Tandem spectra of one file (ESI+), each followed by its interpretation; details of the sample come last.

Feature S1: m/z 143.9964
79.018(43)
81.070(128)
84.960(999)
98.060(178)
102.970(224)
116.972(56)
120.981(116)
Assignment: Reads as calcium adduct ion (CaC3H6NO3+). Eluted at 346 s.

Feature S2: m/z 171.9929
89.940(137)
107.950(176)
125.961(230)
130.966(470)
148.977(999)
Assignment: Likely inorganic or metal-containing ion. Eluted at 344 s.

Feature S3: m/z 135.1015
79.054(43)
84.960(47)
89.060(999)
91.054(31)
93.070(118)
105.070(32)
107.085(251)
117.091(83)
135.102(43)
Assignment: [M+H]+ of C6H14O3; best candidate, uncertain: 2-(2-Ethoxyethoxy)ethanol, CCOCCOCCO. Eluted at 338 s.
Fragment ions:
  89.060 = C4H9O2+
  117.091 = C6H13O2+
  135.102 = C6H15O3+ (precursor)
Structure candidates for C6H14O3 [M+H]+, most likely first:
  2-(2-Ethoxyethoxy)ethanol, CCOCCOCCO 54%
  not listed 46%

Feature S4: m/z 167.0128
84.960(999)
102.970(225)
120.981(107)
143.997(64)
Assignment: Reads as calcium adduct ion (CaC5H7N2O2+). Eluted at 341 s.

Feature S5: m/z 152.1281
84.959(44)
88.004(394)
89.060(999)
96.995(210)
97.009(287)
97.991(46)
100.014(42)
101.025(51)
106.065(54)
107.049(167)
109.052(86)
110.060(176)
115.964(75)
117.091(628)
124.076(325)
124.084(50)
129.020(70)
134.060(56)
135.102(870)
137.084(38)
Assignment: C6H18NO3+; most likely C6H14O3 as [M+NH4]+. No structure assigned. Class: Organooxygen compounds. A better scan would help confirm this. Eluted at 343 s.
Fragment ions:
  89.060 = C4H9O2+
  117.091 = C6H13O2+
  135.102 = C6H15O3+
Structure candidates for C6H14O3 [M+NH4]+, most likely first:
  2-(2-Ethoxyethoxy)ethanol, CCOCCOCCO 9%
  1,1'-oxydi-2-propanol, CC(O)COCC(C)O 9%
  3-(3-hydroxypropoxy)propan-1-ol, OCCCOCCCO 4%
  Diglyme, COCCOCCOC 4%
  not listed 74%

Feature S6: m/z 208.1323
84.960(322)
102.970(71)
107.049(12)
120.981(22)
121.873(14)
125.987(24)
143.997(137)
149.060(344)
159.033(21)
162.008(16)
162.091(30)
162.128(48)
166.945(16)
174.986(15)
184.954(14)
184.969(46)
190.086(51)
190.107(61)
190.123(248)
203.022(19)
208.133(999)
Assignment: Composition C12H18NO2+; not identified further. A better scan would help confirm this. Eluted at 336 s.

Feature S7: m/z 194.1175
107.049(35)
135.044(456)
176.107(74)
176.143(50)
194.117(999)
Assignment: [M+H]+ of C11H15NO2; best candidate, uncertain: 2-phenyl-2-(propylamino)acetic acid, CCCNC(C(=O)O)c1ccccc1. Eluted at 348 s.
Fragment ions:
  107.049 = C7H7O+
  135.044 = C8H7O2+
  176.107 = C11H14NO+
  194.117 = C11H16NO2+ (precursor)
Structure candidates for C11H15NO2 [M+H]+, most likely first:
  2-phenyl-2-(propylamino)acetic acid, CCCNC(C(=O)O)c1ccccc1 59%
  not listed 41%

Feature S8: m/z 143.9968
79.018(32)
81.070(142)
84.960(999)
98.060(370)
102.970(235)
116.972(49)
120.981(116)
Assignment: Reads as calcium adduct ion (CaC3H6NO3+). Eluted at 341 s.

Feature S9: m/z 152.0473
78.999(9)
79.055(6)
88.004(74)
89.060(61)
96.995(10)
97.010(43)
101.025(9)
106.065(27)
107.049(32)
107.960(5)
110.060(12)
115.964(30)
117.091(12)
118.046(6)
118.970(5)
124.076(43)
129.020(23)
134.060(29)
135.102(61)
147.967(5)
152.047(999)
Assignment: Fragments with one fitting formula: 89.060 C4H9O2+, 79.055 C6H7+. Commonly read as 89.060 (polyethylene glycol unit), though other structures fit. Eluted at 348 s.

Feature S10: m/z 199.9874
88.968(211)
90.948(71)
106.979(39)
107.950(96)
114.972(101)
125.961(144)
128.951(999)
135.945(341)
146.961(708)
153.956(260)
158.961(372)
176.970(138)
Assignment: Likely inorganic or metal-containing ion. Eluted at 339 s.

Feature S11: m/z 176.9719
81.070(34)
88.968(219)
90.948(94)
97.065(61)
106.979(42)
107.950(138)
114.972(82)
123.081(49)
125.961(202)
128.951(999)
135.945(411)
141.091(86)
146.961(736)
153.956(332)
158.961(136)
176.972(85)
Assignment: Likely inorganic or metal-containing ion. Eluted at 342 s.

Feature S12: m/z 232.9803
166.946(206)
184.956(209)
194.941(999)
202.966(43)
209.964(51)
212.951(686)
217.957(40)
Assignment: Likely inorganic or metal-containing ion. Eluted at 338 s.

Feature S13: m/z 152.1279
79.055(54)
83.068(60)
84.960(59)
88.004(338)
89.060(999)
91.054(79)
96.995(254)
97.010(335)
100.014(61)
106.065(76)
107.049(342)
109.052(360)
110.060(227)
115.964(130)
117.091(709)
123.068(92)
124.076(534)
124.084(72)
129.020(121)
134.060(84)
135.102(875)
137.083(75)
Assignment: Composition C6H18NO3+; not identified further. A better scan would help confirm this. Eluted at 337 s.

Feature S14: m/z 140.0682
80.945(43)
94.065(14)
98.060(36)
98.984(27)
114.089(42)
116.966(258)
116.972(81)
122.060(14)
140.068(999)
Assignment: Likely inorganic or metal-containing ion. Eluted at 336 s.

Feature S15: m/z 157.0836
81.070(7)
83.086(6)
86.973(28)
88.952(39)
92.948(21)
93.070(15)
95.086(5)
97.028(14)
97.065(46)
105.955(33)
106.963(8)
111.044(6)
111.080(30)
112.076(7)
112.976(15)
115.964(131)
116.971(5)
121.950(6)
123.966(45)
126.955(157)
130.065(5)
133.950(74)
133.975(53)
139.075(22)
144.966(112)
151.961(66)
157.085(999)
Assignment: Tentative composition C6H14NaO3+. Another ion of the same compound would help confirm this. Eluted at 343 s.

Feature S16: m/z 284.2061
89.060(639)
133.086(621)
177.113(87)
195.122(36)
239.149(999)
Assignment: [M+NH4]+ of C12H26O6; best candidate, uncertain: 3,6,9,12,15-Pentaoxaheptadecan-1-ol, CCOCCOCCOCCOCCOCCO. Class: Organooxygen compounds. Eluted at 342 s.
Fragment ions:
  89.060 = C4H9O2+
  133.086 = C6H13O3+
  239.149 = C10H23O6+
Structure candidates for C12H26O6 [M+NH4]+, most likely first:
  3,6,9,12,15-Pentaoxaheptadecan-1-ol, CCOCCOCCOCCOCCOCCO 55%
  not listed 45%

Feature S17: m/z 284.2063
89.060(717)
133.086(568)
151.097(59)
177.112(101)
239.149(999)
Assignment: [M+NH4]+ of C12H26O6; best candidate, uncertain: 3,6,9,12,15-Pentaoxaheptadecan-1-ol, CCOCCOCCOCCOCCOCCO. Class: Organooxygen compounds. Eluted at 337 s.
Fragment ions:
  89.060 = C4H9O2+
  133.086 = C6H13O3+
  151.097 = C6H15O4+
  239.149 = C10H23O6+
Structure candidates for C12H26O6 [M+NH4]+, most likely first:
  3,6,9,12,15-Pentaoxaheptadecan-1-ol, CCOCCOCCOCCOCCOCCO 55%
  not listed 45%

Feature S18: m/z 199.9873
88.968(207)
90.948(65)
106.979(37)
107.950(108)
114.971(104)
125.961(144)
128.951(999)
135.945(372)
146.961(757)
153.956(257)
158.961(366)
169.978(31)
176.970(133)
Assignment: Likely inorganic or metal-containing ion. Eluted at 347 s.

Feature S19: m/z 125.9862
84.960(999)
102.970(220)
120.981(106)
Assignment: Reads as calcium adduct ion (CaC3H4NO2+). Eluted at 348 s.
